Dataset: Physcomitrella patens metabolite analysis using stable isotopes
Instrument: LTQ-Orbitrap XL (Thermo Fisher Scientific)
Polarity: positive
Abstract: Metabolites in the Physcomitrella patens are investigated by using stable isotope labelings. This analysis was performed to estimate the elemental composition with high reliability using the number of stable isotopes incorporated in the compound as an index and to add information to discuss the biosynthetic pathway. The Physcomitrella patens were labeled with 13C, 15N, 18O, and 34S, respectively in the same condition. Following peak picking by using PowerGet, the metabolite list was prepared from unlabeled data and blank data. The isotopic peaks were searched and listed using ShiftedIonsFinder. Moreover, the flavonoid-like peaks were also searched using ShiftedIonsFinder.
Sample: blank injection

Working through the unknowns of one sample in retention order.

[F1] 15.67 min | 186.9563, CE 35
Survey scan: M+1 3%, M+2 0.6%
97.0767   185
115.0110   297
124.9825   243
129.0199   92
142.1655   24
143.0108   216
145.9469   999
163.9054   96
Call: Likely inorganic or metal-containing ion. This scan alone may not settle the call.

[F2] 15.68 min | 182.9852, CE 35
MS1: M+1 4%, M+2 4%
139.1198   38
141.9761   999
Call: Likely inorganic or metal-containing ion. This scan alone may not settle the call.

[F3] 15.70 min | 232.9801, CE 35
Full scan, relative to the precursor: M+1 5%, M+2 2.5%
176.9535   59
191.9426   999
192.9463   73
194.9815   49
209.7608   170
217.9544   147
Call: Likely inorganic or metal-containing ion. This scan alone may not settle the call.

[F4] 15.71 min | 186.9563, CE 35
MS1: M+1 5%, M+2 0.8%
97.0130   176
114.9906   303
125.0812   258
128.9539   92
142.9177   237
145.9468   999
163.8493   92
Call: Likely inorganic or metal-containing ion. This scan alone may not settle the call.

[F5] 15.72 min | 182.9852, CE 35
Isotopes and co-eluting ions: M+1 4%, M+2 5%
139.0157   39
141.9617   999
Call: Likely inorganic or metal-containing ion. This scan alone may not settle the call.

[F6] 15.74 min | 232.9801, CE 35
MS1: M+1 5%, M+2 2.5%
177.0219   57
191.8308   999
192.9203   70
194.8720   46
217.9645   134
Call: Likely inorganic or metal-containing ion. This scan alone may not settle the call.

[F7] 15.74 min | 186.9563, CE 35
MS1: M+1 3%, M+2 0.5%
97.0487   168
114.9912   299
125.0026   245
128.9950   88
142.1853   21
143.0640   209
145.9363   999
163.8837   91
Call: Likely inorganic or metal-containing ion.

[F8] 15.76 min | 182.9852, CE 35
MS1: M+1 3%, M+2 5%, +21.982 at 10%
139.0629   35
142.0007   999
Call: Likely inorganic or metal-containing ion. This scan alone may not settle the call.

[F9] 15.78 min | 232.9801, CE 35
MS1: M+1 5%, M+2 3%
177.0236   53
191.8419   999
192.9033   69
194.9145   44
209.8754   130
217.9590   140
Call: Likely inorganic or metal-containing ion.

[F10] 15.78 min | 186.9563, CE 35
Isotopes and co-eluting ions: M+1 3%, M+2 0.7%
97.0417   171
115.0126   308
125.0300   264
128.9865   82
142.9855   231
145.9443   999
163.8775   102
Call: Likely inorganic or metal-containing ion. This scan alone may not settle the call.

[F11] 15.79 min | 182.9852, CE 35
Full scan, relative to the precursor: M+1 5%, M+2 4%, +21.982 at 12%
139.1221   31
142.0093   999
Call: Likely inorganic or metal-containing ion. This scan alone may not settle the call.

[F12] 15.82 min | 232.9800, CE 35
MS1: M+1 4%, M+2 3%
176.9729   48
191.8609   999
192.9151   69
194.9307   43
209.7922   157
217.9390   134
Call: Likely inorganic or metal-containing ion.

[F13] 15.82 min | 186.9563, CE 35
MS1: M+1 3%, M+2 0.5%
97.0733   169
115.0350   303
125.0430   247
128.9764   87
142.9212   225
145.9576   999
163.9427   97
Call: Likely inorganic or metal-containing ion. This scan alone may not settle the call.

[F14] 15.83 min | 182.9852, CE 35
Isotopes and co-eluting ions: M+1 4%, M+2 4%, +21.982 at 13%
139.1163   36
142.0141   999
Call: Likely inorganic or metal-containing ion. This scan alone may not settle the call.

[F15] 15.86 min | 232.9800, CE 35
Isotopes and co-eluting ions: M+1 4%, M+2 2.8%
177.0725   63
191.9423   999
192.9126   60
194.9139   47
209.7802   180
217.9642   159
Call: Likely inorganic or metal-containing ion. This scan alone may not settle the call.

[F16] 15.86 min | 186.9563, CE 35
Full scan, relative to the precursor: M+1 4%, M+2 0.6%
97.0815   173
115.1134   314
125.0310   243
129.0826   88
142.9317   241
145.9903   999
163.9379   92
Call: Likely inorganic or metal-containing ion. This scan alone may not settle the call.

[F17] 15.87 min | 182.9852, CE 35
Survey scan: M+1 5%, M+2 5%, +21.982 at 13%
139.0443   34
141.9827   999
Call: Likely inorganic or metal-containing ion.

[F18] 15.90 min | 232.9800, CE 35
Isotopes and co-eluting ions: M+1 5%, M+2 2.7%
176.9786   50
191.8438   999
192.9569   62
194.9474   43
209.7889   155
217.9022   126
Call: Likely inorganic or metal-containing ion.

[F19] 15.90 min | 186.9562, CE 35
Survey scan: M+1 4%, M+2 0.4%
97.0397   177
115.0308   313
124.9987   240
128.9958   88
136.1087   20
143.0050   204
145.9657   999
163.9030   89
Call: Likely inorganic or metal-containing ion. This scan alone may not settle the call.

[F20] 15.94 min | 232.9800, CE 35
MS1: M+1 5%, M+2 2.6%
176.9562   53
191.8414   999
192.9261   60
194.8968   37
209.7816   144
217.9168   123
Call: Likely inorganic or metal-containing ion. This scan alone may not settle the call.

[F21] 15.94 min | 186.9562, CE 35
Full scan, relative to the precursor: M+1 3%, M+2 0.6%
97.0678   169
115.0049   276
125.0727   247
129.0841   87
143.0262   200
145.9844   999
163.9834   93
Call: Likely inorganic or metal-containing ion. This scan alone may not settle the call.

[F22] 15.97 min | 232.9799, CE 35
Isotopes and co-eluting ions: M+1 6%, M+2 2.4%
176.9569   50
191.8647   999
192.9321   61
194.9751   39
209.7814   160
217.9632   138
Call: Likely inorganic or metal-containing ion. This scan alone may not settle the call.

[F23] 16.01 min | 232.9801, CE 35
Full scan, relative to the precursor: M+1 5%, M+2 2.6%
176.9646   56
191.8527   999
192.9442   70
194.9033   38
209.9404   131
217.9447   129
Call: Likely inorganic or metal-containing ion. This scan alone may not settle the call.

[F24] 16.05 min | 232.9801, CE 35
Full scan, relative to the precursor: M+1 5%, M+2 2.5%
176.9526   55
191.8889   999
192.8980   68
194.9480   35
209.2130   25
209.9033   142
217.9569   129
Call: Likely inorganic or metal-containing ion. This scan alone may not settle the call.

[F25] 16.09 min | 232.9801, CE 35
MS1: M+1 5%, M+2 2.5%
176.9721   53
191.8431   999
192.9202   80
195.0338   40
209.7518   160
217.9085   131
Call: Likely inorganic or metal-containing ion. This scan alone may not settle the call.
